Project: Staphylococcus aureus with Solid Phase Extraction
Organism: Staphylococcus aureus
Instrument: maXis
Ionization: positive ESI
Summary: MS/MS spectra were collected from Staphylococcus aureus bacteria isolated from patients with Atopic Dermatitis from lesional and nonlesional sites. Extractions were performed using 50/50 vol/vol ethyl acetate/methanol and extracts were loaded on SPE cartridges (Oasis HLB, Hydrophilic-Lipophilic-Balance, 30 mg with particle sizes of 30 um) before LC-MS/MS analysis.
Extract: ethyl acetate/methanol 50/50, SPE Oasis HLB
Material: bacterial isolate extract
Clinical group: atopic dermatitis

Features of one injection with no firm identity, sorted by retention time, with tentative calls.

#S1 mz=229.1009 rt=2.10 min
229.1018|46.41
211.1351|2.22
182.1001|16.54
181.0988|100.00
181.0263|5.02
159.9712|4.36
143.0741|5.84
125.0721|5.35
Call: Losses from the precursor: CH4S to 181.0988. Ion formula C10H17N2O2S+; adduct and structure open.

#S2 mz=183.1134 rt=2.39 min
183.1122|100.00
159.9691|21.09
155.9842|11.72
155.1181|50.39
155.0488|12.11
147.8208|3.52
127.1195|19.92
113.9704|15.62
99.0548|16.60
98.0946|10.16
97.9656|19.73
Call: Losses from the precursor: CO to 155.1181. Ion formula C9H15N2O2+; adduct and structure open. This scan alone may not settle the call.

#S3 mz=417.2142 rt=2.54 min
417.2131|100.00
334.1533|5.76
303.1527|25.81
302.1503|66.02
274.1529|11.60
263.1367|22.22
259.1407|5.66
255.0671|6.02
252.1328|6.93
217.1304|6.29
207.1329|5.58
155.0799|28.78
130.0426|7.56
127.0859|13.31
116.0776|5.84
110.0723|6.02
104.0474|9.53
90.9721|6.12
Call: Likely formula C21H28N4O5 ([M+H]+, ion C21H29N4O5+). Class: Polypeptides. This scan alone may not settle the call.
Possible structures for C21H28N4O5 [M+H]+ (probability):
NCC(=O)N1CCCC1C(=O)NC(Cc1ccccc1)C(=O)N1CCCC1C(=O)O (in silico), p=13%
other, p=87%

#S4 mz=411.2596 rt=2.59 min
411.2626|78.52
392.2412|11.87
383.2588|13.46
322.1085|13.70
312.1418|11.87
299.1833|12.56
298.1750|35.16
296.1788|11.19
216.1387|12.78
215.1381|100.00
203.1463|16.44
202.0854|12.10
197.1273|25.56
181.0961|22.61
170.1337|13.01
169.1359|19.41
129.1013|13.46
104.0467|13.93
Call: Likely formula C20H34N4O5 ([M+H]+, ion C20H35N4O5+). This scan alone may not settle the call.

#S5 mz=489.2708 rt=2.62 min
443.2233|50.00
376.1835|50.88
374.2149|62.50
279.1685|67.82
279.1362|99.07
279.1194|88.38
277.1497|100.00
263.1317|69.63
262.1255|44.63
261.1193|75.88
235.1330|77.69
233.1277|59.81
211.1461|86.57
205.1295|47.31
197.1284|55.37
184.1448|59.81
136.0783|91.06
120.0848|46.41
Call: Tentatively CC(C)CC(N)C(=O)N1CCCC1C(=O)NC(Cc1ccc(O)cc1)C(=O)N1CCCC1C(=O)O or a related isomer (C25H36N4O6, [M+H]+). Class: Polypeptides. This scan alone may not settle the call.
Possible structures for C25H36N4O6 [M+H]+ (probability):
CC(C)CC(N)C(=O)N1CCCC1C(=O)NC(Cc1ccc(O)cc1)C(=O)N1CCCC1C(=O)O, p=30%
CCC(C)C(N)C(=O)N1CCCC1C(=O)NC(Cc1ccc(O)cc1)C(=O)N1CCCC1C(=O)O (in silico), p=5%
other, p=65%

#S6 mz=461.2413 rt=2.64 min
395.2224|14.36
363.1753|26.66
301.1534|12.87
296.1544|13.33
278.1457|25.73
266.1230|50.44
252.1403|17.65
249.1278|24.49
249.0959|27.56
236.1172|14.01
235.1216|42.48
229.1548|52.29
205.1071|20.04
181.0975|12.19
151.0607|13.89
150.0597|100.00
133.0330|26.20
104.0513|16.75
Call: Likely formula C20H36N4O6S ([M+H]+, ion C20H37N4O6S+). This scan alone may not settle the call.
Possible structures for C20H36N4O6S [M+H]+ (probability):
CCC(C)C(NC(=O)C1CCCN1C(=O)C(CCSC)NC(=O)C(N)C(C)O)C(=O)O (in silico), p=11%
CSCCC(NC(=O)C(N)C(C)O)C(=O)N1CCCC1C(=O)NC(CC(C)C)C(=O)O (in silico), p=5%
other, p=84%

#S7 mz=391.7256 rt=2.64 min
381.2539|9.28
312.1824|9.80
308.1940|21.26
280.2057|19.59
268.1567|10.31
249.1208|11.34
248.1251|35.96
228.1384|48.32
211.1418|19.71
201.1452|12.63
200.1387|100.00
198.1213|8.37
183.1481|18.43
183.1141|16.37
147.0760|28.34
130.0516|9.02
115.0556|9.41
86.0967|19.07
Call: By mass alone: 86.0967 C5H12N+.

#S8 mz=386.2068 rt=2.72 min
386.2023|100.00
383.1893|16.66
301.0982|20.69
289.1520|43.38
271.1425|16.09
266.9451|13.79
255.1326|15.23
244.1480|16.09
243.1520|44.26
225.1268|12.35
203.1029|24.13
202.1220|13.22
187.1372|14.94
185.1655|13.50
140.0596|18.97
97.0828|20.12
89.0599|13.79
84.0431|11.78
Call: By mass alone: 89.0599 C4H9O2+.

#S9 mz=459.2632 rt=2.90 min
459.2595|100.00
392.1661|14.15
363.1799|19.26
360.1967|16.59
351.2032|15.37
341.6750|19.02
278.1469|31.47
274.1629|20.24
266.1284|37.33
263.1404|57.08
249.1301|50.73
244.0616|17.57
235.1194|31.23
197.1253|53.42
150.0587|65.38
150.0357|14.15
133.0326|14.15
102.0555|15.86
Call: Tentative composition C24H35N4O5+. This scan alone may not settle the call.

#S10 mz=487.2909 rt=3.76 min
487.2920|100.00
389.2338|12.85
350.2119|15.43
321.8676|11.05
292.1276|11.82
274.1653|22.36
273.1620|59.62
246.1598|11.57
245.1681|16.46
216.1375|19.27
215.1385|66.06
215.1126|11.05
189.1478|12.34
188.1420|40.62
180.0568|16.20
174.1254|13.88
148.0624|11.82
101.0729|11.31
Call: Likely formula C26H38N4O5 ([M+H]+, ion C26H39N4O5+). This scan alone may not settle the call.

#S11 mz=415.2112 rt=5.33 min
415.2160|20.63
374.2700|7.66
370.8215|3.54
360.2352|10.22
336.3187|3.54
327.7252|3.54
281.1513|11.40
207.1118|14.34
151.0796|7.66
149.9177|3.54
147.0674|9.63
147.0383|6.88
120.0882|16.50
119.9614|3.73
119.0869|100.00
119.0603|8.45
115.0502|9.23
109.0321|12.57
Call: Tentative composition C24H31O6+.

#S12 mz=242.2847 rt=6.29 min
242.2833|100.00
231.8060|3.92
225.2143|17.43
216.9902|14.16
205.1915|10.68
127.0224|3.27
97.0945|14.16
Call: Tentative composition C16H36N+. This scan alone may not settle the call.

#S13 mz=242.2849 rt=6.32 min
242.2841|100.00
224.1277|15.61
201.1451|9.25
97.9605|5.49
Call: Tentative composition C16H36N+.

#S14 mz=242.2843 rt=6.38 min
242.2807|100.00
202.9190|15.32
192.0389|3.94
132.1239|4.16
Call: Tentative composition C16H36N+.

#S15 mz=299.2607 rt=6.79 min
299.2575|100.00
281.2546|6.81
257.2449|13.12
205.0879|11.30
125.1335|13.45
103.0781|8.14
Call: Tentative composition C18H35O3+. This scan alone may not settle the call.
Possible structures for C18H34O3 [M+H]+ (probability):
FA 18:1+1O, CCCCCCCCC1OC1CCCCCCCC(=O)O, p=38%
10-Oxooctadecanoic acid, CCCCCCCCC(=O)CCCCCCCCC(=O)O, p=4%
other, p=58%

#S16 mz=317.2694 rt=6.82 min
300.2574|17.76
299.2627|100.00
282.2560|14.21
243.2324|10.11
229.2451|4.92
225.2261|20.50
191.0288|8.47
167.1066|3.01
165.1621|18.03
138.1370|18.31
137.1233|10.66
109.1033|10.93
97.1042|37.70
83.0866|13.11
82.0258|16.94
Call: Ion formula C18H37O4+; adduct and structure open. This scan alone may not settle the call.

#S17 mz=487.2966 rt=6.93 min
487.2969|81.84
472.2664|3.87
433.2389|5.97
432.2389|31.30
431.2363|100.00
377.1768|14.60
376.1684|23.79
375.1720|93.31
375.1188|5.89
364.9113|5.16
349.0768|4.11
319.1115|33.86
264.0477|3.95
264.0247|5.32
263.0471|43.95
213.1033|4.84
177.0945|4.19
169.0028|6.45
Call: Losses from the precursor: C4H8 to 431.2363. [M+H]+ of C29H43O4P; best candidate, uncertain: CC(C)(C)c1cc2c(c(C(C)(C)C)c1)OP(=O)(O)Oc1c(cc(C(C)(C)C)cc1C(C)(C)C)C2.
Possible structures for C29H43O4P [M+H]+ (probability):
CC(C)(C)c1cc2c(c(C(C)(C)C)c1)OP(=O)(O)Oc1c(cc(C(C)(C)C)cc1C(C)(C)C)C2, p=55%
COP1(=O)Oc2c(cc(C(C)(C)C)cc2C(C)(C)C)-c2cc(C(C)(C)C)cc(C(C)(C)C)c2O1, p=3%
CC(C)(C)c1cc(C(C)(C)C)c2cc1Cc1cc(c(C(C)(C)C)cc1C(C)(C)C)OP(=O)(O)O2, p=3%
other, p=39%

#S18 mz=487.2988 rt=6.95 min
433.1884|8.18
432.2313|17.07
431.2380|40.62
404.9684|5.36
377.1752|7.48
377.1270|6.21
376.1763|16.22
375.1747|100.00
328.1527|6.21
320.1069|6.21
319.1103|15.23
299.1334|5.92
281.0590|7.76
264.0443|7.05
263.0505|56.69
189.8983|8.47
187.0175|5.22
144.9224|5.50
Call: Losses from the precursor: C4H8 to 431.2380. Tentative composition C29H44O4P+. This scan alone may not settle the call.

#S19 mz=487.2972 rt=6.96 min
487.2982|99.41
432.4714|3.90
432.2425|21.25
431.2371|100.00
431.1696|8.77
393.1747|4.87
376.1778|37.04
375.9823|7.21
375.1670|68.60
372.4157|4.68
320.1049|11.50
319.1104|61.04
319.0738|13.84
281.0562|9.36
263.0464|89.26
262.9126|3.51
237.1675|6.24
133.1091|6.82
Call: Losses from the precursor: C4H8 to 431.2371. [M+H]+ of C29H43O4P; best candidate, uncertain: CC(C)(C)c1cc2c(c(C(C)(C)C)c1)OP(=O)(O)Oc1c(cc(C(C)(C)C)cc1C(C)(C)C)C2.
Possible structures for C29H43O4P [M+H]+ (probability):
CC(C)(C)c1cc2c(c(C(C)(C)C)c1)OP(=O)(O)Oc1c(cc(C(C)(C)C)cc1C(C)(C)C)C2, p=55%
COP1(=O)Oc2c(cc(C(C)(C)C)cc2C(C)(C)C)-c2cc(C(C)(C)C)cc(C(C)(C)C)c2O1, p=3%
CC(C)(C)c1cc(C(C)(C)C)c2cc1Cc1cc(c(C(C)(C)C)cc1C(C)(C)C)OP(=O)(O)O2, p=3%
other, p=39%

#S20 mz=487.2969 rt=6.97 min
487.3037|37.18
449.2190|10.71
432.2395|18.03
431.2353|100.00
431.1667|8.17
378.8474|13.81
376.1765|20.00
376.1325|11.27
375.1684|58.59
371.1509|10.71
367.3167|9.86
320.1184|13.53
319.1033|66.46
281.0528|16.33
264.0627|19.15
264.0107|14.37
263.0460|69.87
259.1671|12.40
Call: Losses from the precursor: C4H8 to 431.2353. Assigned ions: 431.2353 C25H36O4P+, 375.1684 C21H28O4P+. [M+H]+ of C29H43O4P; best candidate, uncertain: CC(C)(C)c1cc2c(c(C(C)(C)C)c1)OP(=O)(O)Oc1c(cc(C(C)(C)C)cc1C(C)(C)C)C2.
Possible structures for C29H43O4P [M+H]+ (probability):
CC(C)(C)c1cc2c(c(C(C)(C)C)c1)OP(=O)(O)Oc1c(cc(C(C)(C)C)cc1C(C)(C)C)C2, p=53%
COP1(=O)Oc2c(cc(C(C)(C)C)cc2C(C)(C)C)-c2cc(C(C)(C)C)cc(C(C)(C)C)c2O1, p=3%
CC(C)(C)c1cc(C(C)(C)C)c2cc1Cc1cc(c(C(C)(C)C)cc1C(C)(C)C)OP(=O)(O)O2, p=3%
other, p=41%

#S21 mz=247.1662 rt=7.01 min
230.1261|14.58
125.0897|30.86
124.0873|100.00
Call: Ion formula C12H19N6+; adduct and structure open. This scan alone may not settle the call.

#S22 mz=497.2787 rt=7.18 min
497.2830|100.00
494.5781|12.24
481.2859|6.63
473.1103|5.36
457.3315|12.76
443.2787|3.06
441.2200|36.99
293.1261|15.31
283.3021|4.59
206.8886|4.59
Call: Ion formula C28H43NaO4P+; adduct and structure open. Another ion of the same compound would help confirm this.

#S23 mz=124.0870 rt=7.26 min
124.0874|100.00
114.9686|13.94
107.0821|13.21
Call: Tentative composition C6H10N3+. May be an in-source fragment.

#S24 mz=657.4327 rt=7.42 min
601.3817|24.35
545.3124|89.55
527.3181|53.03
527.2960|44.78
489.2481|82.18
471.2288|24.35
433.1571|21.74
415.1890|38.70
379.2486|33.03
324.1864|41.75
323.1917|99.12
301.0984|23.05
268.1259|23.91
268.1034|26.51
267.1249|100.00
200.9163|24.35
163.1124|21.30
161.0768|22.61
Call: Ion formula C39H61O8+; adduct and structure open. This scan alone may not settle the call. Much of the strong signal is not assigned to this ion.

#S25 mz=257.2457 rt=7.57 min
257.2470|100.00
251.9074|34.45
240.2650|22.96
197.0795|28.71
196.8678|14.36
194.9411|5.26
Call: Tentative composition C16H33O2+. This scan alone may not settle the call.
